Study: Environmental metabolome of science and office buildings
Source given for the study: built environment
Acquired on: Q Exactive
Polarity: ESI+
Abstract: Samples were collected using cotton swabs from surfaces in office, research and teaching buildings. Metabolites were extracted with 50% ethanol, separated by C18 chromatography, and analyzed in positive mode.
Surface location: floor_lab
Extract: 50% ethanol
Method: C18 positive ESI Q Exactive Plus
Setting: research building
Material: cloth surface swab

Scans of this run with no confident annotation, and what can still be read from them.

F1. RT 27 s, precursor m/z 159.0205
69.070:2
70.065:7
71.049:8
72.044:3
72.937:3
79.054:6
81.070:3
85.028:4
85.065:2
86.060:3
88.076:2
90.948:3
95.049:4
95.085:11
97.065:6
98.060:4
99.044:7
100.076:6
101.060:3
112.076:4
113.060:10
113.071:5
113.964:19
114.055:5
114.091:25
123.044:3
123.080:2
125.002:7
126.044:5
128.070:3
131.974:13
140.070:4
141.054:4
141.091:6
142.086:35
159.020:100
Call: Losses from the precursor: C2H7N to 113.964, HPO3 to 79.054. Low-mass fragments fit 123.044 C7H7O2+, 99.044 C5H7O2+, 95.049 C6H7O+, 85.028 C4H5O2+, 79.054 C6H7+, 72.044 C3H6NO+, 71.049 C4H7O+. Formula: undetermined. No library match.

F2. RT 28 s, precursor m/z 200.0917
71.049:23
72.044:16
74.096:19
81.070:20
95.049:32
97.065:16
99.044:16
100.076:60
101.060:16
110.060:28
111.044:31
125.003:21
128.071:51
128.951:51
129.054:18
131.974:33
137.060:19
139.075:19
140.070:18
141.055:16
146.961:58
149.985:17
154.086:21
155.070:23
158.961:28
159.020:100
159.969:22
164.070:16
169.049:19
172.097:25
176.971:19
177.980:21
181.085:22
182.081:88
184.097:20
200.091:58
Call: Ion formula C9H14NO4+; adduct and structure open. Confidence 0.91.
Annotated peaks: 71.049: C4H7O+ (loss of C5H7NO3); 72.044: C3H6NO+ (loss of C6H8O3); 81.070: C6H9+ (loss of C3H5NO4); 95.049: C6H7O+ (loss of C3H7NO3); 97.065: C6H9O+ (loss of C3H5NO3); 99.044: C5H7O2+ (loss of C4H7NO2); 100.076: C5H10NO+ (loss of C4H4O3); 101.060: C5H9O2+ (loss of C4H5NO2); 110.060: C6H8NO+ (loss of C3H6O3); 111.044: C6H7O2+ (loss of C3H7NO2); 128.071: C6H10NO2+ (loss of C3H4O2); 129.054: C6H9O3+ (loss of C3H5NO); 137.060: C8H9O2+ (loss of CH5NO2); 139.075: C8H11O2+ (loss of CH3NO2); 140.070: C7H10NO2+ (loss of C2H4O2); 141.055: C7H9O3+ (loss of C2H5NO); 154.086: C8H12NO2+ (loss of CH2O2); 155.070: C8H11O3+ (loss of CH3NO); 164.070: C9H10NO2+ (loss of 2 H2O); 169.049: C8H9O4+ (loss of CH5N); 172.097: C8H14NO3+ (loss of CO); 182.081: C9H12NO3+ (loss of H2O); 200.091: precursor

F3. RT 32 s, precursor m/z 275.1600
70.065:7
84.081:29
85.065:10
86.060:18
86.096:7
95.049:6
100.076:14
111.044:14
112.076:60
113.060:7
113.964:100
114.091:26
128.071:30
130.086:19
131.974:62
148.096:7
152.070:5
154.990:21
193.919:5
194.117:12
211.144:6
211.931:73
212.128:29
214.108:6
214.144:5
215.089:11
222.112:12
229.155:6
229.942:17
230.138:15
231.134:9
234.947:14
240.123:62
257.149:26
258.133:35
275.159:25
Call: Tentative composition C12H23N2O5+. Confidence 0.83.
Annotated peaks: 70.065: C4H8N+; 84.081: C5H10N+ (loss of C7H13NO5); 85.065: C5H9O+ (loss of C7H14N2O4); 86.060: C4H8NO+ (loss of C8H15NO4); 86.096: C5H12N+ (loss of C7H11NO5); 95.049: C6H7O+ (loss of C6H16N2O4); 100.076: C5H10NO+ (loss of C7H13NO4); 111.044: C6H7O2+ (loss of C6H16N2O3); 112.076: C6H10NO+ (loss of C6H13NO4); 113.060: C6H9O2+ (loss of C6H14N2O3); 114.091: C6H12NO+ (loss of C6H11NO4); 128.071: C6H10NO2+ (loss of C6H13NO3); 130.086: C6H12NO2+ (loss of C6H11NO3); 148.096: C6H14NO3+ (loss of C6H9NO2); 194.117: C11H16NO2+ (loss of CH7NO3); 211.144: C11H19N2O2+ (loss of CH2O2 + H2O); 212.128: C11H18NO3+ (loss of CH5NO2); 214.108: C10H16NO4+ (loss of C2H7NO); 214.144: C11H20NO3+ (loss of CH3NO2); 222.112: C12H16NO3+ (loss of 2 H2O + NH3); 229.155: C11H21N2O3+ (loss of CH2O2); 230.138: C11H20NO4+ (loss of CH3NO); 231.134: C10H19N2O4+ (loss of C2H4O); 240.123: C12H18NO4+ (loss of H2O + NH3); 257.149: C12H21N2O4+ (loss of H2O); 258.133: C12H20NO5+ (loss of NH3); 275.159: precursor

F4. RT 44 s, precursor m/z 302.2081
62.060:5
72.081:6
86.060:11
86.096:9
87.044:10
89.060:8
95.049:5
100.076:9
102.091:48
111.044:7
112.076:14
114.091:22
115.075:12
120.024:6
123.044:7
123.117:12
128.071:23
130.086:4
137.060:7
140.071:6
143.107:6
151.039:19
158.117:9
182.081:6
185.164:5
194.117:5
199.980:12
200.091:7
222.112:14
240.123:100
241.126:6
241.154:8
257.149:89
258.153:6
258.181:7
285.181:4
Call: Losses from the precursor: C2H7N to 257.149. Low-mass fragments fit 158.117 C8H16NO2+, 143.107 C8H15O2+, 140.071 C7H10NO2+, 137.060 C8H9O2+, 128.071 C6H10NO2+, 123.117 C9H15+, 123.044 C7H7O2+, 115.075 C6H11O2+, 114.091 C6H12NO+, 112.076 C6H10NO+, 111.044 C6H7O2+, 102.091 C5H12NO+, 100.076 C5H10NO+, 89.060 C4H9O2+, 87.044 C4H7O2+, 86.096 C5H12N+, 86.060 C4H8NO+, 72.081 C4H10N+. Ranked ion formulas (unconfirmed): C14H28N3O4+ 0.41. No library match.

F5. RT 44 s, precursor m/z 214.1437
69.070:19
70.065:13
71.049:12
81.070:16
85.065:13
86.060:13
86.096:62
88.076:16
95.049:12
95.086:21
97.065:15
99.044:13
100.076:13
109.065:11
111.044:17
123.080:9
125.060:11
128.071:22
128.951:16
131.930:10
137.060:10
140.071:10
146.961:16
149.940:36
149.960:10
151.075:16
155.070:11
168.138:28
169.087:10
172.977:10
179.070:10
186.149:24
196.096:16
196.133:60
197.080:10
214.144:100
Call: Ion C11H20NO3+, likely [M+H]+ of C11H19NO3; structure open. Confidence 0.73.
Annotated peaks: 69.070: C5H9+ (loss of C6H11NO3); 70.065: C4H8N+ (loss of C7H12O3); 71.049: C4H7O+ (loss of C7H13NO2); 81.070: C6H9+ (loss of C5H11NO3); 85.065: C5H9O+ (loss of C6H11NO2); 86.060: C4H8NO+ (loss of C7H12O2); 86.096: C5H12N+ (loss of C6H8O3); 88.076: C4H10NO+ (loss of C7H10O2); 95.049: C6H7O+ (loss of C5H13NO2); 95.086: C7H11+ (loss of C4H9NO3); 97.065: C6H9O+ (loss of C5H11NO2); 99.044: C5H7O2+ (loss of C6H13NO); 100.076: C5H10NO+ (loss of C6H10O2); 109.065: C7H9O+ (loss of C4H11NO2); 111.044: C6H7O2+ (loss of C5H13NO); 123.080: C8H11O+ (loss of C3H9NO2); 125.060: C7H9O2+ (loss of C4H11NO); 128.071: C6H10NO2+ (loss of C5H10O); 137.060: C8H9O2+ (loss of C3H11NO); 140.071: C7H10NO2+ (loss of C4H10O); 151.075: C9H11O2+ (loss of C2H9NO); 155.070: C8H11O3+ (loss of C3H9N); 168.138: C10H18NO+ (loss of CH2O2); 169.087: C9H13O3+ (loss of C2H7N); 186.149: C10H20NO2+ (loss of CO); 196.133: C11H18NO2+ (loss of H2O); 214.144: precursor

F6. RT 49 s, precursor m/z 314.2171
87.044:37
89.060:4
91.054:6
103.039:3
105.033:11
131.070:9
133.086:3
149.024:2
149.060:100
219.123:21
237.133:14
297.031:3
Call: Tentative composition C13H32NO7+. This spectrum alone may not be enough to confirm it. Confidence 0.68.
Annotated peaks: 87.044: C4H7O2+; 91.054: C7H7+; 105.033: C7H5O+; 131.070: C6H11O3+ (loss of C7H21NO4); 149.060: C9H9O2+ (loss of C4H23NO5); 219.123: C10H19O5+ (loss of C3H13NO2); 237.133: C10H21O6+ (loss of C3H11NO)
Possible structures for C13H28O7 [M+NH4]+ (probability): hexaethylene glycol monomethyl ether, COCCOCCOCCOCCOCCOCCO 0.21; OCCCOCCOCCOCCOCCOCCO 0.04; other 0.75

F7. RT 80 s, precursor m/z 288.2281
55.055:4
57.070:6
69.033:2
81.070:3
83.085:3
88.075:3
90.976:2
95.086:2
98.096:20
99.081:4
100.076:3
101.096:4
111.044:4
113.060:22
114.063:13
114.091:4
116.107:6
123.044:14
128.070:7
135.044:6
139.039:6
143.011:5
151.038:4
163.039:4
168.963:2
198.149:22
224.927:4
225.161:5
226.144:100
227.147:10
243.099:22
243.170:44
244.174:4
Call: Losses from the precursor: C2H7N to 243.170. Low-mass fragments fit 128.070 C6H10NO2+, 116.107 C6H14NO+, 113.060 C6H9O2+, 98.096 C6H12N+, 57.070 C4H9+. Ranked ion formulas (unconfirmed): C14H30N3O3+ 0.08. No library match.

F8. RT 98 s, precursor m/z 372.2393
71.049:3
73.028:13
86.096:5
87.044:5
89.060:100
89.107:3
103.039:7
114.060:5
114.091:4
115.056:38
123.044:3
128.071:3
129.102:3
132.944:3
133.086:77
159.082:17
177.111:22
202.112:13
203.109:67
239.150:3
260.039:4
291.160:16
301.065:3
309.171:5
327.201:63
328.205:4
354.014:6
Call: Low-mass fragments fit 133.086 C6H13O3+, 103.039 C4H7O3+, 89.060 C4H9O2+, 87.044 C4H7O2+, 73.028 C3H5O2+. Formula: undetermined. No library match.

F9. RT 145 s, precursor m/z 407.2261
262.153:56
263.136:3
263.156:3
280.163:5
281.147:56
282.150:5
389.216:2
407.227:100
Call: Ranked ion formulas (unconfirmed): C18H32N4NaO5+ 0.08. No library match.

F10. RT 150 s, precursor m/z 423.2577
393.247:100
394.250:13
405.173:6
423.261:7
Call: Losses from the precursor: CH2O to 393.247. Ranked ion formulas (unconfirmed): C20H39O9+ 0.27. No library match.

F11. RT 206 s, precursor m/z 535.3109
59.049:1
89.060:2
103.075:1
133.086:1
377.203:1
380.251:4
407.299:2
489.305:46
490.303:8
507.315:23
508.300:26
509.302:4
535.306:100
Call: Losses from the precursor: HCN to 508.300, CO to 507.315, CH2O2 to 489.305. Formula: undetermined. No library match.

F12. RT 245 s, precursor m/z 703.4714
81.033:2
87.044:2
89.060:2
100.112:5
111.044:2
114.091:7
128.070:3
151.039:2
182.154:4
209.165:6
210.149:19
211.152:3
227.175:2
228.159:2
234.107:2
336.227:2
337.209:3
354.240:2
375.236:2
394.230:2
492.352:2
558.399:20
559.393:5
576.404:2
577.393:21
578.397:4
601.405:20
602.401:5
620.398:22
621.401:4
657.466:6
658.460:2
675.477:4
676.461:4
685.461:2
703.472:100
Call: Losses from the precursor: HCN to 676.461, CO to 675.477, CH2O2 to 657.466. Low-mass fragments fit 128.070 C6H10NO2+, 114.091 C6H12NO+, 111.044 C6H7O2+, 100.112 C6H14N+, 89.060 C4H9O2+, 87.044 C4H7O2+, 81.033 C5H5O+. Ranked ion formulas (unconfirmed): C40H67N2O6S+ 0.27; C36H67N2O11+ 0.09. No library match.

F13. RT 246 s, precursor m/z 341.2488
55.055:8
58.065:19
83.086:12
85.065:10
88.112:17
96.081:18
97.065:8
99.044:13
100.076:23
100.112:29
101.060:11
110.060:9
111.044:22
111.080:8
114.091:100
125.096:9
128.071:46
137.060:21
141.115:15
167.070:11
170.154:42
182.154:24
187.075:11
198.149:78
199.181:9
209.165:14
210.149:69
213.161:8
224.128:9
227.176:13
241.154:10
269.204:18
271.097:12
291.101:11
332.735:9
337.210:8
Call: Low-mass fragments fit 137.060 C8H9O2+, 128.071 C6H10NO2+, 125.096 C8H13O+, 114.091 C6H12NO+, 111.080 C7H11O+, 111.044 C6H7O2+, 110.060 C6H8NO+, 101.060 C5H9O2+, 100.112 C6H14N+, 100.076 C5H10NO+, 99.044 C5H7O2+, 97.065 C6H9O+, 96.081 C6H10N+, 88.112 C5H14N+, 85.065 C5H9O+, 83.086 C6H11+, 58.065 C3H8N+, 55.055 C4H7+. Formula: undetermined. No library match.

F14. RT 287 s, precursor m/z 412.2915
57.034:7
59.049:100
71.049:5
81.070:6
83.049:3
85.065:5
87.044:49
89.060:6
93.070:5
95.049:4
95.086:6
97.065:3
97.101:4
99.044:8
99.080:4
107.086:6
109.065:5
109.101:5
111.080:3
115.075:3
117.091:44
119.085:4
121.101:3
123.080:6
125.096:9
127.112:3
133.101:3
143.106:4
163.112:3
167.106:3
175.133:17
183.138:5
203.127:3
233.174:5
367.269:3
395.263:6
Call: Tentative composition C19H42NO8+. Confidence 0.66.
Annotated peaks: 57.034: C3H5O+; 59.049: C3H7O+; 71.049: C4H7O+; 81.070: C6H9+; 85.065: C5H9O+; 87.044: C4H7O2+; 89.060: C4H9O2+; 93.070: C7H9+; 95.086: C7H11+; 97.101: C7H13+; 99.044: C5H7O2+; 99.080: C6H11O+; 107.086: C8H11+; 109.065: C7H9O+; 109.101: C8H13+; 117.091: C6H13O2+; 123.080: C8H11O+; 125.096: C8H13O+; 143.106: C8H15O2+; 175.133: C9H19O3+; 183.138: C11H19O2+; 233.174: C12H25O4+ (loss of C7H17NO4); 395.263: C19H39O8+ (loss of NH3)
Possible structures for C19H38O8 [M+NH4]+ (probability): CC(COC(C)COC(C)COC(C)COC(C)COC(C)CO)OC=O (in silico) 0.10; CC(O)COC(C)COC(C)COC(C)COC(C)COC(C)COC=O (in silico) 0.06; other 0.84

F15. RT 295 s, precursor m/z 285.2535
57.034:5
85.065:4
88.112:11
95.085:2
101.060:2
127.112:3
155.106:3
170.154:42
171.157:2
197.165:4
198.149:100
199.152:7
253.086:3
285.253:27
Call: [M+H]+ of C16H32N2O2; best candidate, uncertain: N,N'-dipentylhexanediamide, CCCCCNC(=O)CCCCC(=O)NCCCCC. Likely class: Fatty Acyls. Confidence 0.58.
Annotated peaks: 57.034: C3H5O+; 85.065: C5H9O+; 88.112: C5H14N+ (loss of C11H19NO2); 170.154: C10H20NO+ (loss of C6H13NO); 197.165: C11H21N2O+ (loss of C5H12O); 198.149: C11H20NO2+ (loss of C5H13N); 285.253: precursor
Possible structures for C16H32N2O2 [M+H]+ (probability): N,N'-dipentylhexanediamide, CCCCCNC(=O)CCCCC(=O)NCCCCC 0.58; N,N'-bis(3-methylbutyl)hexanediamide, CC(C)CCNC(=O)CCCCC(=O)NCCC(C)C 0.06; other 0.36

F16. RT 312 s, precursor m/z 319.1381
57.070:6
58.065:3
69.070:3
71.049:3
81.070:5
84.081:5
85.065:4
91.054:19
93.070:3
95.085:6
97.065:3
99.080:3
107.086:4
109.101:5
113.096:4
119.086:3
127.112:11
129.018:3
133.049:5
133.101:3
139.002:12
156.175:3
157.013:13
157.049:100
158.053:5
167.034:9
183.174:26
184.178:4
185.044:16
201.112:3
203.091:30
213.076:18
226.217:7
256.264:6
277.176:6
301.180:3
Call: [M+H]+ of C14H22O8, probably Acetyltriethyl citrate, CCOC(=O)CC(CC(=O)OCC)(OC(C)=O)C(=O)OCC. Likely class: Carboxylic acids and derivatives. Confidence 0.73.
Annotated peaks: 57.070: C4H9+; 81.070: C6H9+; 85.065: C5H9O+; 91.054: C7H7+; 95.085: C7H11+; 107.086: C8H11+; 109.101: C8H13+; 127.112: C8H15O+ (loss of C6H8O7); 133.049: C5H9O4+ (loss of C9H14O4); 157.013: C6H5O5+ (loss of C8H18O3); 157.049: C7H9O4+ (loss of C7H14O4); 167.034: C8H7O4+ (loss of C6H16O4); 185.044: C8H9O5+ (loss of C6H14O3); 203.091: C9H15O5+ (loss of C5H8O3); 213.076: C10H13O5+ (loss of C4H10O3)
Possible structures for C14H22O8 [M+H]+ (probability): Acetyltriethyl citrate, CCOC(=O)CC(CC(=O)OCC)(OC(C)=O)C(=O)OCC 0.73; CCOC(=O)CC(CC(=O)OC(C)=O)(OCC)C(=O)OCC 0.10; other 0.17
